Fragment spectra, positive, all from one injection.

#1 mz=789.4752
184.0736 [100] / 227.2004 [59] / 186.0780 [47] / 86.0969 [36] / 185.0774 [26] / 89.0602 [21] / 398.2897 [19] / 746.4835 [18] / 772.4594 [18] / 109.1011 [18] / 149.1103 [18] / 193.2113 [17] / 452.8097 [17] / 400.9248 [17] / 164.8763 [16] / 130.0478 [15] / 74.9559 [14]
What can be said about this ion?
Low-mass fragments fit 109.1011 C8H13+, 89.0602 C4H9O2+, 86.0969 C5H12N+. No formula scored well. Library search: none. RT 12.6 min.

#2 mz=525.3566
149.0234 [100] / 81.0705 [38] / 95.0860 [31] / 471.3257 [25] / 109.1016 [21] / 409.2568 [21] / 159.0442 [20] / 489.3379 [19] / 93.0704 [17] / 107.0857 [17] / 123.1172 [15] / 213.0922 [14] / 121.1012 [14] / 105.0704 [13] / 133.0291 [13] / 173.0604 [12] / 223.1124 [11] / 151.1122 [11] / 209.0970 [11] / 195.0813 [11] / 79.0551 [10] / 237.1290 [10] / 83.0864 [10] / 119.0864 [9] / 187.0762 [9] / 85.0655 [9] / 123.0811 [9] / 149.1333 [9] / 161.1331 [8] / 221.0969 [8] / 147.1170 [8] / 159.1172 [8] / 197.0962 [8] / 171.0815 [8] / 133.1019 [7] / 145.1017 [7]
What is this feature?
Mass differences fit 3 H2O to 471.3257. Low-mass fragments fit 161.1331 C12H17+, 159.1172 C12H15+, 151.1122 C10H15O+, 147.1170 C11H15+, 145.1017 C11H13+, 133.1019 C10H13+, 123.1172 C9H15+, 123.0811 C8H11O+, 121.1012 C9H13+, 109.1016 C8H13+, 107.0857 C8H11+, 105.0704 C8H9+, 95.0860 C7H11+, 93.0704 C7H9+. No formula scored well. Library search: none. RT 12.7 min.

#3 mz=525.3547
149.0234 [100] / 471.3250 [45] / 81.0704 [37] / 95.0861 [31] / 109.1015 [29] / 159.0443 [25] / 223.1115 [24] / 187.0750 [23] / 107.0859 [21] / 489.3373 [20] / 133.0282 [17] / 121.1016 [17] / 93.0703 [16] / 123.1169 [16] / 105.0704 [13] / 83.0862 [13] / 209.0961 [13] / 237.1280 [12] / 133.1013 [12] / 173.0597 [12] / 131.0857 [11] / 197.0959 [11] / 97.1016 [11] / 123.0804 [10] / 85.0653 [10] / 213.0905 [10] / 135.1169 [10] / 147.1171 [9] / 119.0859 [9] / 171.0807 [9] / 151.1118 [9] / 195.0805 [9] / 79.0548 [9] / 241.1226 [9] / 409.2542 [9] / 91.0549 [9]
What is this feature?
Mass differences fit 3 H2O to 471.3250. Low-mass fragments fit 151.1118 C10H15O+, 147.1171 C11H15+, 135.1169 C10H15+, 133.1013 C10H13+, 131.0857 C10H11+, 123.1169 C9H15+, 123.0804 C8H11O+, 121.1016 C9H13+, 119.0859 C9H11+, 109.1015 C8H13+, 107.0859 C8H11+, 105.0704 C8H9+, 97.1016 C7H13+, 95.0861 C7H11+, 93.0703 C7H9+, 85.0653 C5H9O+, 81.0704 C6H9+, 79.0548 C6H7+. Ranked ion formulas (unconfirmed): C26H54O8P+ 0.38; C31H50NaO5+ 0.10. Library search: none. RT 12.7 min.

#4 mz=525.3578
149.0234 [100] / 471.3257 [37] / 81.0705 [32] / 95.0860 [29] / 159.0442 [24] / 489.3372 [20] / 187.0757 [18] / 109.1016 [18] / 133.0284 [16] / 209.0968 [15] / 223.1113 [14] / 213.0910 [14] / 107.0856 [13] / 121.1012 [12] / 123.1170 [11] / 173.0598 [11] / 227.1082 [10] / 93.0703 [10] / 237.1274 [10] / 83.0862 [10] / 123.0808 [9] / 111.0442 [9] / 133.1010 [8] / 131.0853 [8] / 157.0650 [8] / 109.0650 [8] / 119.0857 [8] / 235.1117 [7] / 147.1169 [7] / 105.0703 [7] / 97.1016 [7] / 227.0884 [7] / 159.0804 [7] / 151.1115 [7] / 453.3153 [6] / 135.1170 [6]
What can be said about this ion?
Mass differences fit 2 H2O to 489.3372. Ranked ion formulas (unconfirmed): C33H49O5+ 0.84. Assuming C33H49O5+: assigned ions: 489.3372 C33H45O3+, 471.3257 C33H43O2+, 453.3153 C33H41O+, 237.1274 C17H17O+, 235.1117 C17H15O+, 223.1113 C16H15O+, 213.0910 C14H13O2+, 209.0968 C15H13O+, 187.0757 C12H11O2+, 173.0598 C11H9O2+, 159.0804 C11H11O+, 159.0442 C10H7O2+, 157.0650 C11H9O+, 151.1115 C10H15O+, 149.0234 C8H5O3+, 147.1169 C11H15+, 135.1170 C10H15+, 133.1010 C10H13+, 133.0284 C8H5O2+, 131.0853 C10H11+, 123.1170 C9H15+, 123.0808 C8H11O+, 121.1012 C9H13+, 119.0857 C9H11+, 111.0442 C6H7O2+, 109.1016 C8H13+, 109.0650 C7H9O+, 107.0856 C8H11+, 105.0703 C8H9+, 97.1016 C7H13+, 95.0860 C7H11+, 93.0703 C7H9+, 83.0862 C6H11+, 81.0705 C6H9+. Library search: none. RT 12.7 min.

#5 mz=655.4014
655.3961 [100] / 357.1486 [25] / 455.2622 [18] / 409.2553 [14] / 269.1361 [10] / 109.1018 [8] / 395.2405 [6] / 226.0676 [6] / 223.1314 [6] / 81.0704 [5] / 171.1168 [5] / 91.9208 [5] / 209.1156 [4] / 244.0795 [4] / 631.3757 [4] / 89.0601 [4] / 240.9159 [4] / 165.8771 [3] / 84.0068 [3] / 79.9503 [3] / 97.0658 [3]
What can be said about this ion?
Low-mass fragments fit 171.1168 C13H15+, 109.1018 C8H13+, 89.0601 C4H9O2+, 81.0704 C6H9+. No formula scored well. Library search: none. RT 12.7 min.

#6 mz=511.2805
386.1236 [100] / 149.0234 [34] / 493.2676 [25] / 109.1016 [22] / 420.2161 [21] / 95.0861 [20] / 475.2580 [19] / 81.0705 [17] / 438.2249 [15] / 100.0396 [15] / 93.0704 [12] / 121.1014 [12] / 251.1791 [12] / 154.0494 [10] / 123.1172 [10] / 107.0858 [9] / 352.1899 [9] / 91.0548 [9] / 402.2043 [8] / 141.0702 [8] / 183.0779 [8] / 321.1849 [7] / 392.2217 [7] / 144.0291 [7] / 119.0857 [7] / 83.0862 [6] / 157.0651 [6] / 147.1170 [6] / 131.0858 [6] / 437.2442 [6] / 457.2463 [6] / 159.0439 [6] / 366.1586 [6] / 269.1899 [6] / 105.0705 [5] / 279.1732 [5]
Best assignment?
C29H39N2O6+; most likely C29H38N2O6 as [M+H]+. No structure assigned. RT 12.8 min.

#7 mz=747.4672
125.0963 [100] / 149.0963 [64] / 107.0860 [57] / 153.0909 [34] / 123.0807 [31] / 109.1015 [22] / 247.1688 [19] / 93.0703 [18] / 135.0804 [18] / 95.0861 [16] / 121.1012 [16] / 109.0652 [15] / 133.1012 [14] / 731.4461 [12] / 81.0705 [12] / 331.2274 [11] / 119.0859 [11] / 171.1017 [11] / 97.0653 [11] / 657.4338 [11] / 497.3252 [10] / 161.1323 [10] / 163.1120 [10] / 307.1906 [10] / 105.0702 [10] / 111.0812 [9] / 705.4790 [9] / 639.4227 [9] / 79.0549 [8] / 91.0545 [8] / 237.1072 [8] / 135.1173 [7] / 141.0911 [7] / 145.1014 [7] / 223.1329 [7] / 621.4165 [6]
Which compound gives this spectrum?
Ranked ion formulas (unconfirmed): C42H67O11+ 0.75. Top candidate: [M+H]+ of C42H66O11. Assuming C42H67O11+: assigned ions: 621.4165 C39H57O6+, 331.2274 C21H31O3+, 307.1906 C18H27O4+, 247.1688 C16H23O2+, 223.1329 C13H19O3+, 171.1017 C9H15O3+, 163.1120 C11H15O+, 161.1323 C12H17+, 153.0909 C9H13O2+, 149.0963 C10H13O+, 145.1014 C11H13+, 141.0911 C8H13O2+, 135.1173 C10H15+, 135.0804 C9H11O+, 133.1012 C10H13+, 125.0963 C8H13O+, 123.0807 C8H11O+, 121.1012 C9H13+, 119.0859 C9H11+, 111.0812 C7H11O+, 109.1015 C8H13+, 109.0652 C7H9O+, 107.0860 C8H11+, 105.0702 C8H9+, 97.0653 C6H9O+, 95.0861 C7H11+, 93.0703 C7H9+, 91.0545 C7H7+, 81.0705 C6H9+, 79.0549 C6H7+. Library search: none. RT 12.9 min.

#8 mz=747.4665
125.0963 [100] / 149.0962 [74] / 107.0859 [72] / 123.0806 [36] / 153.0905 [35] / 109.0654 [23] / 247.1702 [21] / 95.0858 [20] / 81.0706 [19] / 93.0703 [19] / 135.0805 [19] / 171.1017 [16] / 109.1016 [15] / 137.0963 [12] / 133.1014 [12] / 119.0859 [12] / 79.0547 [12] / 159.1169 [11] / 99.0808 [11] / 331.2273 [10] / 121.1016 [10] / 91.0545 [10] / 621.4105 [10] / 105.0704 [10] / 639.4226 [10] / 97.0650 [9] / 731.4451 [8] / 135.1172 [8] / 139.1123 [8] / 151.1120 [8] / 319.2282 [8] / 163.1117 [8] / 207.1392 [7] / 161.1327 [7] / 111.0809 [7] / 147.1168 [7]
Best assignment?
Ranked ion formulas (unconfirmed): C42H67O11+ 0.53. Top candidate: [M+H]+ of C42H66O11. Assuming C42H67O11+: fragment formulas: 331.2273 C21H31O3+, 319.2282 C20H31O3+, 247.1702 C16H23O2+, 207.1392 C13H19O2+, 171.1017 C9H15O3+, 163.1117 C11H15O+, 161.1327 C12H17+, 159.1169 C12H15+, 153.0905 C9H13O2+, 151.1120 C10H15O+, 149.0962 C10H13O+, 147.1168 C11H15+, 139.1123 C9H15O+, 137.0963 C9H13O+, 135.1172 C10H15+, 135.0805 C9H11O+, 133.1014 C10H13+, 125.0963 C8H13O+, 123.0806 C8H11O+, 121.1016 C9H13+, 119.0859 C9H11+, 111.0809 C7H11O+, 109.1016 C8H13+, 109.0654 C7H9O+, 107.0859 C8H11+, 105.0704 C8H9+, 99.0808 C6H11O+, 97.0650 C6H9O+, 95.0858 C7H11+, 93.0703 C7H9+, 91.0545 C7H7+, 81.0706 C6H9+, 79.0547 C6H7+. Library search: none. RT 12.9 min.

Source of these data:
Acquired on: Q Exactive
Medium: modified YMS agar
Run type: medium control
Extract: ethyl acetate
Project: Streptomyces scabiei 87.22 MYMm/YMSm/OBA positive and negative ionization mode
Repository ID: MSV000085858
